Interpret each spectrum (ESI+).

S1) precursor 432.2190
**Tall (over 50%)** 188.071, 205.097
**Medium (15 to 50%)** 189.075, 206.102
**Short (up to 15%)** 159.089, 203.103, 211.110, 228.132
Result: Tentatively CC(C)CC(NC(=O)C(N)CC(N)=O)C(=O)NC(Cc1c[nH]c2ccccc12)C(=O)O or a related isomer (C21H29N5O5, [M+H]+). Class: Polypeptides. Confidence 0.52. tR 1.6 min.
Annotated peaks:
  228.132 C5H18N5O5+
  205.097 C11H13N2O2+
  203.103 C8H15N2O4+
  188.071 C11H10NO2+
Ranked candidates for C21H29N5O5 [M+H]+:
  CC(C)CC(NC(=O)C(N)CC(N)=O)C(=O)NC(Cc1c[nH]c2ccccc12)C(=O)O (0.23)
  CCC(C)C(NC(=O)C(N)CC(N)=O)C(=O)NC(Cc1c[nH]c2ccccc12)C(=O)O (0.07)
  none of these (0.70)

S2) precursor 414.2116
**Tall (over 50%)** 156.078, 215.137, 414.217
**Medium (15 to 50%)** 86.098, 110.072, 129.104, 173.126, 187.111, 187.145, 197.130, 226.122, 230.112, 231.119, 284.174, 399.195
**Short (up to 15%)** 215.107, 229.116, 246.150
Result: By mass alone: 86.098 C5H12N+. Possible markers: 86.098 (leucine or isoleucine immonium). Formula: undetermined. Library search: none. tR 1.9 min.

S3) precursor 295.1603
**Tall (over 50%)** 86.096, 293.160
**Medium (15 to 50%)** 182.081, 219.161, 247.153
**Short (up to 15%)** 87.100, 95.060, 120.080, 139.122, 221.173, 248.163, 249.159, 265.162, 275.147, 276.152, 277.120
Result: Ion formula C15H23N2O4+; adduct and structure open. tR 1.8 min.

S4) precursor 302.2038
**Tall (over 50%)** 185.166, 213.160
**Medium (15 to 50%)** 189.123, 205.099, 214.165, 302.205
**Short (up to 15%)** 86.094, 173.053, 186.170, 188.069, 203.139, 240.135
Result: Ion formula probably C14H28N3O4+. Confidence 0.68. tR 1.5 min.
Annotated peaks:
  302.205 precursor
  240.135 C11H18N3O3+ loss of C3H10O
  213.160 C11H21N2O2+ loss of C3H7NO2
  203.139 C9H19N2O3+ loss of C5H9NO
  189.123 C8H17N2O3+
  185.166 C10H21N2O+

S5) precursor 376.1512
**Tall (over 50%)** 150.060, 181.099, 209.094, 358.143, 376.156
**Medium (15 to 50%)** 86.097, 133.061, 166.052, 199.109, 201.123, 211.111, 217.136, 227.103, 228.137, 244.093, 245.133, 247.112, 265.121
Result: Neutral losses: H2O to 358.143, C5H7NO3 to 247.112. By mass alone: 86.097 C5H12N+. Possible markers: 86.097 (leucine or isoleucine immonium). Formula candidates: C15H26N3O6S+ (97% of fragment height). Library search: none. tR 1.3 min.

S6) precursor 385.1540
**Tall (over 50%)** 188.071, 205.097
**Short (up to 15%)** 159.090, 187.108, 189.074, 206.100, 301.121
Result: Formula candidates: C21H25N2O3S+ (83% of fragment height). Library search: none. tR 1.5 min.

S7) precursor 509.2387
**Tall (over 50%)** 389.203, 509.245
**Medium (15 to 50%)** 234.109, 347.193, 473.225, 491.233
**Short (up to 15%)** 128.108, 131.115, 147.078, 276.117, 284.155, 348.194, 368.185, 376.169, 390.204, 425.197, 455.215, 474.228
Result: Neutral losses: H2O to 491.233, 2 H2O to 473.225, 3 H2O to 455.215, C6H10O5 to 347.193. Formula: undetermined. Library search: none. tR 1.6 min.

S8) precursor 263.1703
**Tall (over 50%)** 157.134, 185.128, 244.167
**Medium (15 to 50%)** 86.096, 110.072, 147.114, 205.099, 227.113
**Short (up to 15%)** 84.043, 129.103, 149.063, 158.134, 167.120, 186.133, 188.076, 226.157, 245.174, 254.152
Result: By mass alone: 86.096 C5H12N+. Possible markers: 86.096 (leucine or isoleucine immonium). Formula: undetermined. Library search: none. tR 1.6 min.

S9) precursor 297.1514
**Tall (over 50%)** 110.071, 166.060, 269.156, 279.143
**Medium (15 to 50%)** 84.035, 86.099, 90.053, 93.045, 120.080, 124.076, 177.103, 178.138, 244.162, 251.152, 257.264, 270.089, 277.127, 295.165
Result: Neutral losses: H2O to 279.143. Formula: undetermined. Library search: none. tR 1.8 min.

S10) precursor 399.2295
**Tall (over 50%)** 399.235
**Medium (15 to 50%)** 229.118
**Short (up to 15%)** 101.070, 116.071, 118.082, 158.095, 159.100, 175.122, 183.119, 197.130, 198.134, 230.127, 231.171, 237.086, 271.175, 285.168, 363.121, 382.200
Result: By mass alone: 116.071 C5H10NO2+, 101.070 C4H9N2O+. Formula candidates: C20H35N2O4S+ (86% of fragment height); C17H31N6O5+ (89% of fragment height). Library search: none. tR 1.7 min.

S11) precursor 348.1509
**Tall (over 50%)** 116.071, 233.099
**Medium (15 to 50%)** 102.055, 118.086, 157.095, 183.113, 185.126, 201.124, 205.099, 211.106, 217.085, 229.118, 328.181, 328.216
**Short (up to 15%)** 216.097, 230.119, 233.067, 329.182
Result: By mass alone: 118.086 C5H12NO2+, 116.071 C5H10NO2+, 102.055 C4H8NO2+. Formula: undetermined. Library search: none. tR 1.7 min.

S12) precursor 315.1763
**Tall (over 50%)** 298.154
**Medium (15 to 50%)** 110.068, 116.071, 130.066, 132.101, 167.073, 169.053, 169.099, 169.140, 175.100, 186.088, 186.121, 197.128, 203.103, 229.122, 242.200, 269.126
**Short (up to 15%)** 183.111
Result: Neutral losses: NH3 to 298.154. By mass alone: 116.071 C5H10NO2+. Formula candidates: C15H24N4NaO2+ (88% of fragment height). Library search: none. tR 1.3 min.

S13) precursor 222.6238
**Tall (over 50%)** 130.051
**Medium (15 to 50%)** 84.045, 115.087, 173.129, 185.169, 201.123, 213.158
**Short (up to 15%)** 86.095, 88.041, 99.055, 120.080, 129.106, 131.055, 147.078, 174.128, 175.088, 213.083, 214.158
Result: Formula: undetermined. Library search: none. tR 2.0 min.

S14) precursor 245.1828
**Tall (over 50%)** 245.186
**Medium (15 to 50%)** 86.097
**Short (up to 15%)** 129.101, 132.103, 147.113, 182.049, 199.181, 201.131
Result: Ion C12H25N2O3+, likely [M+H]+ of C12H24N2O3; structure open. Class: Carboxylic acids and derivatives. This scan alone may not settle the call. Confidence 0.84. tR 2.2 min.
Annotated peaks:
  245.186 precursor
  199.181 C11H23N2O+ loss of CH2O2
  147.113 C6H15N2O2+ loss of C6H10O
  132.103 C6H14NO2+
  129.101 C6H13N2O+
  86.097 C5H12N+
Ranked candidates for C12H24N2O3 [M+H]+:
  Leucylleucine, CC(C)CC(N)C(=O)NC(CC(C)C)C(=O)O (0.24)
  H-Leu-Ile-OH, CCC(C)C(NC(=O)C(N)CC(C)C)C(=O)O (0.06)
  H-Ile-Leu-OH, CCC(C)C(N)C(=O)NC(CC(C)C)C(=O)O (0.03)
  none of these (0.67)

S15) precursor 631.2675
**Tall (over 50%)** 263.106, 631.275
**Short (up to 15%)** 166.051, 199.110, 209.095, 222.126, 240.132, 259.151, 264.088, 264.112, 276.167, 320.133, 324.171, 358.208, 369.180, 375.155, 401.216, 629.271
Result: Ion C26H43N6O10S+, likely [M+H]+ of C26H42N6O10S; structure open. Class: Polypeptides. This scan alone may not settle the call. Confidence 0.86. tR 1.3 min.
Annotated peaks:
  276.167 C10H22N5O4+
  240.132 C6H18N5O5+
  199.110 C9H15N2O3+
  166.051 C8H8NO3+
Ranked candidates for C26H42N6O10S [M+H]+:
  CS(=O)CCC(NC(=O)C1CCCN1C(=O)C(CCC(=O)O)NC(=O)C(CCCCN)NC(=O)C1CCC(=O)N1)C(=O)O (in silico) (0.19)
  none of these (0.81)

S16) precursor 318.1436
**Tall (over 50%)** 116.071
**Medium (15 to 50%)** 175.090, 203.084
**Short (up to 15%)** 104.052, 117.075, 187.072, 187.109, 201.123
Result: Tentatively Met-Ala-Pro, CSCCC(N)C(=O)NC(C)C(=O)N1CCCC1C(=O)O or a related isomer (C13H23N3O4S, [M+H]+). Confidence 0.61. tR 1.3 min.
Annotated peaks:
  203.084 C8H15N2O2S+
  201.123 C9H17N2O3+
  187.109 C8H15N2O3+
  187.072 C7H11N2O4+
  175.090 C7H15N2OS+
  116.071 C5H10NO2+
  104.052 C4H10NS+
Ranked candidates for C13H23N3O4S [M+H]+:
  Met-Ala-Pro, CSCCC(N)C(=O)NC(C)C(=O)N1CCCC1C(=O)O (0.61)
  none of these (0.39)

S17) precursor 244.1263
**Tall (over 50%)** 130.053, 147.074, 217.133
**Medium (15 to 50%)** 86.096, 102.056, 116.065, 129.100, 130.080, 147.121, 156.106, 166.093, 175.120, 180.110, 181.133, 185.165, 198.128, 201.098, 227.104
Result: By mass alone: 102.056 C4H8NO2+, 86.096 C5H12N+. Possible markers: 86.096 (leucine or isoleucine immonium). Formula: undetermined. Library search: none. tR 2.0 min.

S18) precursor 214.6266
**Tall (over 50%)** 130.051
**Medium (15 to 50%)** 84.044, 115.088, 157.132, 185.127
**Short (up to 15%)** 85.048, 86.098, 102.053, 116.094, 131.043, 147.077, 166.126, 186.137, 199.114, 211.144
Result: Formula: undetermined. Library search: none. tR 2.0 min.

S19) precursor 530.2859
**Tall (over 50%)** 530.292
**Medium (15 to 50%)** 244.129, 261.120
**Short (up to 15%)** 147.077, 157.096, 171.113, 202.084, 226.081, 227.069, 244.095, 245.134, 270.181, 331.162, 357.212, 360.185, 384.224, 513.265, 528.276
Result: Tentatively CCC(C)C(N)C(=O)NCC(=O)NC(C(=O)NC(CC(N)=O)C(=O)NC(CCC(N)=O)C(=O)O)C(C)C or a related isomer (C22H39N7O8, [M+H]+). Class: Polypeptides. Confidence 0.51. tR 2.1 min.
Annotated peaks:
  530.292 precursor
  513.265 C22H37N6O8+ loss of NH3
  331.162 C13H23N4O6+
  270.181 C13H24N3O3+
  261.120 C9H17N4O5+
  171.113 C8H15N2O2+
  147.077 C5H11N2O3+
Ranked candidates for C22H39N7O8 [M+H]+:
  CCC(C)C(N)C(=O)NCC(=O)NC(C(=O)NC(CC(N)=O)C(=O)NC(CCC(N)=O)C(=O)O)C(C)C (0.17)
  CC(C)CC(N)C(=O)NCC(=O)NC(C(=O)NC(CC(N)=O)C(=O)NC(CCC(N)=O)C(=O)O)C(C)C (in silico) (0.03)
  none of these (0.80)

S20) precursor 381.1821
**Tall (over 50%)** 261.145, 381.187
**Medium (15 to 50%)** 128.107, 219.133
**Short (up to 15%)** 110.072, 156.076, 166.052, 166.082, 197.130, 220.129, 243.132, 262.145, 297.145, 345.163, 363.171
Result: Ion formula probably C15H29N2O9+. The call may need more than this one scan. Confidence 0.54. tR 1.3 min.
Annotated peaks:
  381.187 precursor
  345.163 C15H25N2O7+ loss of 2 H2O
  297.145 C14H21N2O5+ loss of CH8O4
  261.145 C11H21N2O5+
  219.133 C9H19N2O4+
  197.130 C10H17N2O2+
  166.052 C8H8NO3+
  128.107 C7H14NO+

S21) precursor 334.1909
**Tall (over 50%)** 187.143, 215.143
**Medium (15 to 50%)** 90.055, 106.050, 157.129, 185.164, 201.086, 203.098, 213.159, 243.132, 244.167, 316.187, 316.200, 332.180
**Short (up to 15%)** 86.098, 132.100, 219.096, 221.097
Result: Neutral losses: C3H9NO2 to 243.132. By mass alone: 106.050 C3H8NO3+, 90.055 C3H8NO2+, 86.098 C5H12N+. Formula: undetermined. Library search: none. tR 1.9 min.

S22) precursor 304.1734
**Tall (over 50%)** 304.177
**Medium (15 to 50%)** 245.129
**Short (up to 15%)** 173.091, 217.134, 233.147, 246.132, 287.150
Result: [M+H]+ of C15H21N5O2; probably N=C(N)NCCCC1NC(=O)C(Cc2ccccc2)NC1=O or a near isomer. Class: Carboxylic acids and derivatives. This scan alone may not settle the call. Confidence 0.71. tR 1.7 min.
Annotated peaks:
  304.177 precursor
  287.150 C15H19N4O2+ loss of NH3
  245.129 C14H17N2O2+ loss of CH5N3
  217.134 C13H17N2O+ loss of C2H5N3O
Ranked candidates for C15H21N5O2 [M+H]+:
  N=C(N)NCCCC1NC(=O)C(Cc2ccccc2)NC1=O (0.71)
  none of these (0.29)

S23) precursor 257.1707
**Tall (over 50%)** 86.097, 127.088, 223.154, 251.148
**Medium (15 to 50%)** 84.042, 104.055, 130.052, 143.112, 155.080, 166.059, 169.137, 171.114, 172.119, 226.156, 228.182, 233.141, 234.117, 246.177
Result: By mass alone: 127.088 C6H11N2O+, 86.097 C5H12N+. Possible markers: 86.097 (leucine or isoleucine immonium). Formula: undetermined. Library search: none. tR 2.1 min.

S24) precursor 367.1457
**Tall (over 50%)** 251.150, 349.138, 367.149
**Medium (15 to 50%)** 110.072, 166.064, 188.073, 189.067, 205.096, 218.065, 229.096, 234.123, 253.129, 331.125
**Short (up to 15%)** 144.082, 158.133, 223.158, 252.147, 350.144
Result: Ion C17H23N2O7+, likely [M+H]+ of C17H22N2O7; structure open. This scan alone may not settle the call. Confidence 0.91. tR 1.6 min.
Annotated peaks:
  367.149 precursor
  349.138 C17H21N2O6+ loss of H2O
  229.096 C13H13N2O2+
  218.065 C8H12NO6+
  189.067 C10H9N2O2+
  144.082 C10H10N+

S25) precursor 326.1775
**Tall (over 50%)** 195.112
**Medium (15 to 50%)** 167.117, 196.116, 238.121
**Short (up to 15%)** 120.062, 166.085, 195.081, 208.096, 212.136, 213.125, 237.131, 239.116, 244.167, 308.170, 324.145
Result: Formula: undetermined. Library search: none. tR 1.6 min.

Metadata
MS platform: maXis
Preparation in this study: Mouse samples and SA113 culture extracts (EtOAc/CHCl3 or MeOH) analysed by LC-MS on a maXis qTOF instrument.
Run type: medium control
Extract: methanol
Strain: SA113
Study: Staphylococcus aureus SA113 - Mice atopic dermatitis experiments
MassIVE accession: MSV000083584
